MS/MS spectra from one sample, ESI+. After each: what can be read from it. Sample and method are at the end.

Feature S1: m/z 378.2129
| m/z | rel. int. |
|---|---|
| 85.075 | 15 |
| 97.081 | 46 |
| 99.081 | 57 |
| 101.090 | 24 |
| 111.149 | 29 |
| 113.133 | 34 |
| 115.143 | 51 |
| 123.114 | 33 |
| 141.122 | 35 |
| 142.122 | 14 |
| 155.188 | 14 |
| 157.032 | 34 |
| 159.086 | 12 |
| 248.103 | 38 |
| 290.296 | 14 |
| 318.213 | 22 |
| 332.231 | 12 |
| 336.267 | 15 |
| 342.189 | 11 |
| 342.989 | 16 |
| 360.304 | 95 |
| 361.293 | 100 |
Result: Low-mass fragments fit 113.133 C8H17+, 99.081 C6H11O+, 85.075 C4H9N2+. Formula: undetermined. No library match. RT 10.9 min.

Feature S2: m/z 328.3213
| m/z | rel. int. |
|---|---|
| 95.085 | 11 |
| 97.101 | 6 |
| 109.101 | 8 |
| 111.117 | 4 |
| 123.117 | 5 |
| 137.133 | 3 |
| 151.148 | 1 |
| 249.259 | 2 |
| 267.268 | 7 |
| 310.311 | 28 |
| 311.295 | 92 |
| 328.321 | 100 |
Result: Likely NAE 18:0, CCCCCCCCCCCCCCCCCC(=O)NCCO or a close isomer (C20H41NO2, [M+H]+). Class: Organonitrogen compounds. RT 10.9 min.
Peaks: 95.085 = C7H11+ | 97.101 = C7H13+ | 109.101 = C8H13+ | 111.117 = C8H15+ | 123.117 = C9H15+ | 267.268 = C18H35O+ loss of C2H7NO | 310.311 = C20H40NO+ loss of H2O | 311.295 = C20H39O2+ loss of NH3 | 328.321 = precursor
Ranked candidates for C20H41NO2 [M+H]+: NAE 18:0, CCCCCCCCCCCCCCCCCC(=O)NCCO: 70% | something else: 30%

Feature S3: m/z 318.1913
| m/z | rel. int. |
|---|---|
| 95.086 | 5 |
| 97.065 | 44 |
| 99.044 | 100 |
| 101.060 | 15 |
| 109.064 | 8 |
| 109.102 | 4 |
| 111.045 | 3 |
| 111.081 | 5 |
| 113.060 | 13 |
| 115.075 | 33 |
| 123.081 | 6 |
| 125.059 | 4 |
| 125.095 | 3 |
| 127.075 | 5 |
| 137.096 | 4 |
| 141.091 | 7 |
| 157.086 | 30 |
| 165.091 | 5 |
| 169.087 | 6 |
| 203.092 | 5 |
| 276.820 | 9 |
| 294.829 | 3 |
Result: C15H28NO6+; most likely C15H24O6 as [M+NH4]+. No structure assigned. RT 11.0 min.
Peaks: 95.086 = C7H11+ | 97.065 = C6H9O+ | 99.044 = C5H7O2+ | 101.060 = C5H9O2+ | 109.064 = C7H9O+ | 109.102 = C8H13+ | 111.081 = C7H11O+ | 113.060 = C6H9O2+ | 115.075 = C6H11O2+ | 123.081 = C8H11O+ loss of C7H17NO5 | 125.059 = C7H9O2+ loss of C8H19NO4 | 127.075 = C7H11O2+ loss of C8H17NO4 | 141.091 = C8H13O2+ loss of C7H15NO4 | 157.086 = C8H13O3+ loss of C7H15NO3 | 165.091 = C10H13O2+ loss of C5H15NO4 | 169.087 = C9H13O3+ loss of C6H15NO3 | 203.092 = C9H15O5+ loss of C6H13NO
Ranked candidates for C15H24O6 [M+NH4]+: CC=COC1C(C2COC(C)(C)O2)OC2OC(C)(C)OC21: 11% | something else: 89%

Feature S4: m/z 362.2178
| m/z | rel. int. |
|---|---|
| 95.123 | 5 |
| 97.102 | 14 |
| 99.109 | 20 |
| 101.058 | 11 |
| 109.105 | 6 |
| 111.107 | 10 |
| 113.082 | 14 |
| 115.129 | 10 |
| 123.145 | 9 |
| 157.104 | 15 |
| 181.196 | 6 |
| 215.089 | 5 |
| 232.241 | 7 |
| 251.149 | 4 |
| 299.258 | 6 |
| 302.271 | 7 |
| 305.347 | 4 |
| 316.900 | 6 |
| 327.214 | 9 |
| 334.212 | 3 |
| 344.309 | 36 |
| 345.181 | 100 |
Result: The ion is C17H32NO7+. This scan alone may not settle the call. RT 10.5 min.

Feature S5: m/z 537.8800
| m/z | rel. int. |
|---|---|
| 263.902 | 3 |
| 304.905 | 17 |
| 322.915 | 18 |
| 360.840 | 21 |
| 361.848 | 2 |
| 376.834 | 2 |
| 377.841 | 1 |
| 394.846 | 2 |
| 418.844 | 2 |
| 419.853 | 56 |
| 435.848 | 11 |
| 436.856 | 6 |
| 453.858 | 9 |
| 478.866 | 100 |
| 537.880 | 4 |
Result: Reads as inorganic or metal-containing ion. RT 10.7 min.

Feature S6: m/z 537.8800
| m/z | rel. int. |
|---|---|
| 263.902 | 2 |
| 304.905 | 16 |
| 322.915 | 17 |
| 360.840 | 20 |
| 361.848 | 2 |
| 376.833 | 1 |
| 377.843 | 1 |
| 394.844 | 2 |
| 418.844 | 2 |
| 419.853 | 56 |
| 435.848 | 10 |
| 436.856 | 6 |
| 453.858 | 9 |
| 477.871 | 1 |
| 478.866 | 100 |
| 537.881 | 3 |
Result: Reads as inorganic or metal-containing ion. RT 11.0 min.

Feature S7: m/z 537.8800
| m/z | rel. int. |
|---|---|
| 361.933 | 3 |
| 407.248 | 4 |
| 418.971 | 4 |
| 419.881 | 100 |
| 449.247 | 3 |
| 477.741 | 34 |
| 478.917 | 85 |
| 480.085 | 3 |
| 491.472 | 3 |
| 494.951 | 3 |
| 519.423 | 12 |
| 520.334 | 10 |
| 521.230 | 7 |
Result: Reads as inorganic or metal-containing ion. RT 10.5 min.

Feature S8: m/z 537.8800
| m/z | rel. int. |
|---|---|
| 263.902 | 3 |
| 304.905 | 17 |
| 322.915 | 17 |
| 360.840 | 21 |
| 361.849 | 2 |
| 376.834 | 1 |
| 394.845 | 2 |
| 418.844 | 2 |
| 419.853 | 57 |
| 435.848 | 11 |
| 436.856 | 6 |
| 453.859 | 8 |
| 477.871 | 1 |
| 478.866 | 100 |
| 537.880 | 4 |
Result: Reads as inorganic or metal-containing ion. RT 10.5 min.

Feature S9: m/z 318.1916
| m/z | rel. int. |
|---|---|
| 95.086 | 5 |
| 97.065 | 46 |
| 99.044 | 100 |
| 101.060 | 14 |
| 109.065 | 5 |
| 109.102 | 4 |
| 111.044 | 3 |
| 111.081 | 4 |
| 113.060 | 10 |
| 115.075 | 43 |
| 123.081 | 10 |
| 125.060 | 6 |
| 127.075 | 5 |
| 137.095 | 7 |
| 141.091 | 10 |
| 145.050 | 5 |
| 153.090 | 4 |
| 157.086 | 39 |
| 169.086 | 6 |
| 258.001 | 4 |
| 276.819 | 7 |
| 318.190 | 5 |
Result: C15H28NO6+; most likely C15H24O6 as [M+NH4]+. No structure assigned. RT 10.8 min.
Peaks: 95.086 = C7H11+ | 97.065 = C6H9O+ | 99.044 = C5H7O2+ | 101.060 = C5H9O2+ | 109.065 = C7H9O+ | 109.102 = C8H13+ | 111.081 = C7H11O+ | 113.060 = C6H9O2+ | 115.075 = C6H11O2+ | 123.081 = C8H11O+ loss of C7H17NO5 | 125.060 = C7H9O2+ loss of C8H19NO4 | 127.075 = C7H11O2+ loss of C8H17NO4 | 137.095 = C9H13O+ loss of C6H15NO5 | 141.091 = C8H13O2+ loss of C7H15NO4 | 145.050 = C6H9O4+ loss of C9H19NO2 | 157.086 = C8H13O3+ loss of C7H15NO3 | 169.086 = C9H13O3+ loss of C6H15NO3 | 318.190 = precursor
Ranked candidates for C15H24O6 [M+NH4]+: CC=COC1C(C2COC(C)(C)O2)OC2OC(C)(C)OC21: 11% | something else: 89%

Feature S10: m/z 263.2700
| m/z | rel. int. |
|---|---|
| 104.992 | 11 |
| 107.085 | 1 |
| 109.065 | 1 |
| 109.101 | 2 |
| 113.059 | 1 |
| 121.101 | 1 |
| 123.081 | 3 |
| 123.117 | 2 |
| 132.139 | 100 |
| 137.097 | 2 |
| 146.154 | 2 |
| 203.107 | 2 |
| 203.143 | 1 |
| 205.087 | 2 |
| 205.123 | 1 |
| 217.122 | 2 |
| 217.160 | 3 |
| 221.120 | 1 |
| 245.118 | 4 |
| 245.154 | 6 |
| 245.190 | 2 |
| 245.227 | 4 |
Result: Ion formula probably C14H35N2O2+. RT 10.8 min.
Peaks: 132.139 = C7H18NO+ loss of C7H17NO

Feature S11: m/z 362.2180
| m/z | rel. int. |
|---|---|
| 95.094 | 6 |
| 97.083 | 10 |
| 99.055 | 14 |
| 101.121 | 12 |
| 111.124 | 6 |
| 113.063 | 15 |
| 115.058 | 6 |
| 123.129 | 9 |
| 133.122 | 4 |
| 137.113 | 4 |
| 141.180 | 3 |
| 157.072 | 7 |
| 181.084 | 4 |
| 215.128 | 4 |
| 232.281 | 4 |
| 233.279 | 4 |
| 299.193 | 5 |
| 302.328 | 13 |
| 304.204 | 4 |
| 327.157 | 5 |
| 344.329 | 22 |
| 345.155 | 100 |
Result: Ion formula probably C17H32NO7+. This scan alone may not settle the call. RT 11.0 min.

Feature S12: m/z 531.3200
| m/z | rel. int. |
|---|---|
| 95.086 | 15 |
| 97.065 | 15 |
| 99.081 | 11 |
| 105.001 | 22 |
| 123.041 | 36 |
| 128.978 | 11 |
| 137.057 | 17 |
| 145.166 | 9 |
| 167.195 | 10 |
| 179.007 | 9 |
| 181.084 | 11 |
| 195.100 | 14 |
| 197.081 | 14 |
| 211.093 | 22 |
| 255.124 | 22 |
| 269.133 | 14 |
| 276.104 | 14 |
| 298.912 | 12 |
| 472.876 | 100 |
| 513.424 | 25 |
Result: Low-mass fragments fit 99.081 C6H11O+, 97.065 C6H9O+, 95.086 C7H11+. Formula: undetermined. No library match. RT 11.1 min.

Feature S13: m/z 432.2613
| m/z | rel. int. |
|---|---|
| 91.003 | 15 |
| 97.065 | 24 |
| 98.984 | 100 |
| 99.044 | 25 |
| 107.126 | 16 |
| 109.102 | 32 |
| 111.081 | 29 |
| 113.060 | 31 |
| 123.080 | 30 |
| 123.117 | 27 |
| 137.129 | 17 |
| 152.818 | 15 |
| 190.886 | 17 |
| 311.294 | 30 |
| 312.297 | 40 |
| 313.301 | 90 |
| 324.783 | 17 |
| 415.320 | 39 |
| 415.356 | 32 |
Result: Low-mass fragments fit 123.117 C9H15+, 113.060 C6H9O2+, 111.081 C7H11O+, 97.065 C6H9O+. Formula: undetermined. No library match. RT 10.6 min.

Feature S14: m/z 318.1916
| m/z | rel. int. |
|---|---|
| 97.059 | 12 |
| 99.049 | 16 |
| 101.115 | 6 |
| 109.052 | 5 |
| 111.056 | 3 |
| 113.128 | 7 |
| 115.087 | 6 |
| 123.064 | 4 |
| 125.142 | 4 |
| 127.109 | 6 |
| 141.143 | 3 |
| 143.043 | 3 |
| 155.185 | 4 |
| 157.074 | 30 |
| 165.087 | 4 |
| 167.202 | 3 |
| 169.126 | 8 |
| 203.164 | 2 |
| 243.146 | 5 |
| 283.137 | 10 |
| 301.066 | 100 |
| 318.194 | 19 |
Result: The ion is C15H28NO6+. This scan alone may not settle the call. Much of the strong signal is not assigned to this ion. RT 10.8 min.

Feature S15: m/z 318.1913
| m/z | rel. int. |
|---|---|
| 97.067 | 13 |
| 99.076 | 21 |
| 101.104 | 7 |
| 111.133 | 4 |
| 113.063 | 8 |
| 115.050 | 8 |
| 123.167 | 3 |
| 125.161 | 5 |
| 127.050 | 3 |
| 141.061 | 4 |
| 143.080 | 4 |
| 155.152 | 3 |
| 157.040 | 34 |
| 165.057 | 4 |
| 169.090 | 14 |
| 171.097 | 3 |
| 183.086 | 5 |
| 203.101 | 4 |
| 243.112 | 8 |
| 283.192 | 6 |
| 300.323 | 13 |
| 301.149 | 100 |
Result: The ion is C15H28NO6+. This scan alone may not settle the call. Much of the strong signal is not assigned to this ion. RT 11.0 min.

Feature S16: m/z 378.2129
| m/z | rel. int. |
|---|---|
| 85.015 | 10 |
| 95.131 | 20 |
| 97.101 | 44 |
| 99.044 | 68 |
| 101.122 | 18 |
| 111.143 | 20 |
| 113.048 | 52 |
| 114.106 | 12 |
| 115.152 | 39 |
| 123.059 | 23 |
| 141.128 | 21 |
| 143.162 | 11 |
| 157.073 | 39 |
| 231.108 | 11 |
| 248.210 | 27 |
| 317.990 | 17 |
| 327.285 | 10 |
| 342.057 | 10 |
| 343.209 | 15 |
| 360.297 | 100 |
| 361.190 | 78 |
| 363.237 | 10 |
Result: Low-mass fragments fit 99.044 C5H7O2+, 97.101 C7H13+. Formula: undetermined. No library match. RT 10.5 min.

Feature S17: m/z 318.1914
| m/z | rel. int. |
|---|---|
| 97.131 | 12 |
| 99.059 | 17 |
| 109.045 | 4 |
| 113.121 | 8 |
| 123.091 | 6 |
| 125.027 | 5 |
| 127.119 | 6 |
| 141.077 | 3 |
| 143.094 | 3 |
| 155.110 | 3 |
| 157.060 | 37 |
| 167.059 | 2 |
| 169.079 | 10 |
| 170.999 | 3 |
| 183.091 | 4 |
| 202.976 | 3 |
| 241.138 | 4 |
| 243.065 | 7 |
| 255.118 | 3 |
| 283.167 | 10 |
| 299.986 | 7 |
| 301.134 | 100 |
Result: The ion is C15H28NO6+. This scan alone may not settle the call. Much of the strong signal is not assigned to this ion. RT 10.6 min.

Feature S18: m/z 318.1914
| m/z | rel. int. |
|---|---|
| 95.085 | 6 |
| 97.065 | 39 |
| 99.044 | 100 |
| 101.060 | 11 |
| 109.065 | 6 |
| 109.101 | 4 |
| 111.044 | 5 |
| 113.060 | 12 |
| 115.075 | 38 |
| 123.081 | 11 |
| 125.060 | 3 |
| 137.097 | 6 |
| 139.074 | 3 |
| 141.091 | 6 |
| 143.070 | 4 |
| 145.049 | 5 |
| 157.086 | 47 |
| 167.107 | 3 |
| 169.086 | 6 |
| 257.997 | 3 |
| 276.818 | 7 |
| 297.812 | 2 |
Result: C15H28NO6+; most likely C15H24O6 as [M+NH4]+. No structure assigned. RT 10.6 min.
Peaks: 95.085 = C7H11+ | 97.065 = C6H9O+ | 99.044 = C5H7O2+ | 101.060 = C5H9O2+ | 109.065 = C7H9O+ | 111.044 = C6H7O2+ | 113.060 = C6H9O2+ | 115.075 = C6H11O2+ | 123.081 = C8H11O+ loss of C7H17NO5 | 137.097 = C9H13O+ loss of C6H15NO5 | 141.091 = C8H13O2+ loss of C7H15NO4 | 145.049 = C6H9O4+ loss of C9H19NO2 | 157.086 = C8H13O3+ loss of C7H15NO3 | 169.086 = C9H13O3+ loss of C6H15NO3
Ranked candidates for C15H24O6 [M+NH4]+: CC=COC1C(C2COC(C)(C)O2)OC2OC(C)(C)OC21: 11% | something else: 89%

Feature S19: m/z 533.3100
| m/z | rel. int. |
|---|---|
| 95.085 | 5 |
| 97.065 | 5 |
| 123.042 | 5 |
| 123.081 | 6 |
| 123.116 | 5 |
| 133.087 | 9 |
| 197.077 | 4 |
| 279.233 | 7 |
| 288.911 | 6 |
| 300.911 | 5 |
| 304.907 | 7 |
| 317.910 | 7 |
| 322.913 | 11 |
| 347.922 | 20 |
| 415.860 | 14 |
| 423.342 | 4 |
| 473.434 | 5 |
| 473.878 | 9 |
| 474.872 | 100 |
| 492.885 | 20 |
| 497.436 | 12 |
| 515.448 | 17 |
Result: Ion formula probably C30H45O8+. This scan alone may not settle the call. Much of the strong signal is not assigned to this ion. RT 10.6 min.

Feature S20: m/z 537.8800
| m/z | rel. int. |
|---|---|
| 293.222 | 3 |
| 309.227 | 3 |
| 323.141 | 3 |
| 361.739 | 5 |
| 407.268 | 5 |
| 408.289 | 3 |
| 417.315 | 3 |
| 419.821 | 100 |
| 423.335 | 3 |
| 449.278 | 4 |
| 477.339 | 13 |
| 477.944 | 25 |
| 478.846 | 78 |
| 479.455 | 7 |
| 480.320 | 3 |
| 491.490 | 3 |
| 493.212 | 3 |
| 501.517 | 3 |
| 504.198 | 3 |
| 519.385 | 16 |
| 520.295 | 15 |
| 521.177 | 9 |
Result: Reads as inorganic or metal-containing ion. This scan alone may not settle the call. RT 11.0 min.

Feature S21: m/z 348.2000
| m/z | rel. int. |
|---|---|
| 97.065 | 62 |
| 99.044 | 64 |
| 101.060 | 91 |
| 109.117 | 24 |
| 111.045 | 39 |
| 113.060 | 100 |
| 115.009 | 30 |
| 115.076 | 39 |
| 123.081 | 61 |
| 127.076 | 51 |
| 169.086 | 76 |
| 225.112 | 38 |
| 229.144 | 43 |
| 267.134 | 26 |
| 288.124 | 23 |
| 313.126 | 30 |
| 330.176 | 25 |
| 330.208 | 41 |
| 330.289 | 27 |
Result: C16H30NO7+; most likely C16H26O7 as [M+NH4]+. No structure assigned. RT 11.1 min.
Peaks: 97.065 = C6H9O+ | 99.044 = C5H7O2+ | 101.060 = C5H9O2+ | 111.045 = C6H7O2+ | 113.060 = C6H9O2+ | 115.076 = C6H11O2+ | 123.081 = C8H11O+ | 127.076 = C7H11O2+ | 169.086 = C9H13O3+ loss of C7H17NO4 | 229.144 = C12H21O4+ loss of C4H9NO3

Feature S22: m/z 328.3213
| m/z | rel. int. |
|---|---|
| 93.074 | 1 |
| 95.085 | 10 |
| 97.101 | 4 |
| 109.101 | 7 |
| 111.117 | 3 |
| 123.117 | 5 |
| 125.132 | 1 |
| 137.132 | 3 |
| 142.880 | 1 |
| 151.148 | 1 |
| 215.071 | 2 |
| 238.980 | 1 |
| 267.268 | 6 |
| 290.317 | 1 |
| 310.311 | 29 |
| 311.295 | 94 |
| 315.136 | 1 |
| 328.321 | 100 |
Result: Likely NAE 18:0, CCCCCCCCCCCCCCCCCC(=O)NCCO or a close isomer (C20H41NO2, [M+H]+). Class: Organonitrogen compounds. RT 11.1 min.
Peaks: 95.085 = C7H11+ | 97.101 = C7H13+ | 109.101 = C8H13+ | 123.117 = C9H15+ | 267.268 = C18H35O+ loss of C2H7NO | 310.311 = C20H40NO+ loss of H2O | 311.295 = C20H39O2+ loss of NH3 | 328.321 = precursor
Ranked candidates for C20H41NO2 [M+H]+: NAE 18:0, CCCCCCCCCCCCCCCCCC(=O)NCCO: 70% | something else: 30%

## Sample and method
Organism: Homo sapiens
Mass spectrometer: LTQ Velos ETD
Run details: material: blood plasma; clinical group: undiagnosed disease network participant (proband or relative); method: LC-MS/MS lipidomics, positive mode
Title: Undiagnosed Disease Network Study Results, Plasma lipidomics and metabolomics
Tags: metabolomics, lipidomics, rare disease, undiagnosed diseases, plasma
